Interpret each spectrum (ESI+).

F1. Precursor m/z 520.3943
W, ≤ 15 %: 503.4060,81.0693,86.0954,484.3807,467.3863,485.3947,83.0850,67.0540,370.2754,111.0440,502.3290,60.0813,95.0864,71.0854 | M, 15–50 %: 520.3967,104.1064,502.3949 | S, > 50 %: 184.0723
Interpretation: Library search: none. Formula: undetermined. Fragments with one fitting formula: 104.1064 C5H14NO+, 81.0693 C6H9+.

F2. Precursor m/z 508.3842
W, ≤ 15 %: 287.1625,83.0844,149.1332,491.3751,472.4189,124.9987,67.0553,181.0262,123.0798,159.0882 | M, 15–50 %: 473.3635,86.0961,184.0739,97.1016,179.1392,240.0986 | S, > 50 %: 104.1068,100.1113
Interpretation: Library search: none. Formula: undetermined. Fragments with one fitting formula: 104.1068 C5H14NO+, 100.1113 C6H14N+, 97.1016 C7H13+, 86.0961 C5H12N+.

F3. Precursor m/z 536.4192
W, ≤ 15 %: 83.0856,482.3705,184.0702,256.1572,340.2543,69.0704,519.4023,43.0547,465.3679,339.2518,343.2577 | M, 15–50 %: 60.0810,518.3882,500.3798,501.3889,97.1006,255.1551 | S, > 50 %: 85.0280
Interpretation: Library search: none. Formula: undetermined. Fragments with one fitting formula: 97.1006 C7H13+, 85.0280 C4H5O2+, 83.0856 C6H11+, 69.0704 C5H9+, 60.0810 C3H10N+, 43.0547 C3H7+.

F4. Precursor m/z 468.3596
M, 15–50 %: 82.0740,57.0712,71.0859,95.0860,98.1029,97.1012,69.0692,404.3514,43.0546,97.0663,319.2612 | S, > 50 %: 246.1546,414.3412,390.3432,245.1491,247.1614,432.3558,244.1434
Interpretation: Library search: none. Formula: undetermined. Fragments with one fitting formula: 97.1012 C7H13+, 95.0860 C7H11+, 71.0859 C5H11+, 69.0692 C5H9+, 43.0546 C3H7+.

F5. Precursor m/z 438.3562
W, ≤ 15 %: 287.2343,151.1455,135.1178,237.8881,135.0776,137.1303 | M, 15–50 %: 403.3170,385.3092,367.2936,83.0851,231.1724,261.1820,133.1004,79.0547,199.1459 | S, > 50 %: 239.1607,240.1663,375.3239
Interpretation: Tentative composition C26H48NO4+.

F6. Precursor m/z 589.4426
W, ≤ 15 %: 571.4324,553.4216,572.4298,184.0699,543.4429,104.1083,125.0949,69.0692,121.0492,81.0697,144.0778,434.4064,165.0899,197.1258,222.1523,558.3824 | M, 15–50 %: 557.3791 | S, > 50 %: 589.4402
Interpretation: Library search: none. Formula: undetermined. Mass differences fit H2O to 571.4324, 2 H2O to 553.4216. Fragments with one fitting formula: 81.0697 C6H9+, 69.0692 C5H9+.

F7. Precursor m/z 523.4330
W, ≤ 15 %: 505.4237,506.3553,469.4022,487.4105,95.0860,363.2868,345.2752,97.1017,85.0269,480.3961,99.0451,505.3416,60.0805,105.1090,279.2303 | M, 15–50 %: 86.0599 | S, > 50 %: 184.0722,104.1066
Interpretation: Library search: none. Formula: undetermined. Mass differences fit H2O to 505.4237. Fragments with one fitting formula: 104.1066 C5H14NO+, 97.1017 C7H13+, 95.0860 C7H11+, 86.0599 C4H8NO+.

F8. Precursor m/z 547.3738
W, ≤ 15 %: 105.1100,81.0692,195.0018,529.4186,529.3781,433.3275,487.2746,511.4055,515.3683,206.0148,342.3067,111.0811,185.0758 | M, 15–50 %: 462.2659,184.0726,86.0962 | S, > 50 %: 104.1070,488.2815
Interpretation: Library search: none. Formula: undetermined. Fragments with one fitting formula: 111.0811 C7H11O+, 104.1070 C5H14NO+, 86.0962 C5H12N+, 81.0692 C6H9+.

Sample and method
Sample origin: Homo sapiens
Acquired on: 6545 Q-TOF LC/MS
Study: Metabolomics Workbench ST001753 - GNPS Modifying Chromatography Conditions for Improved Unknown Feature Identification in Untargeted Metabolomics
Tags: GNPS
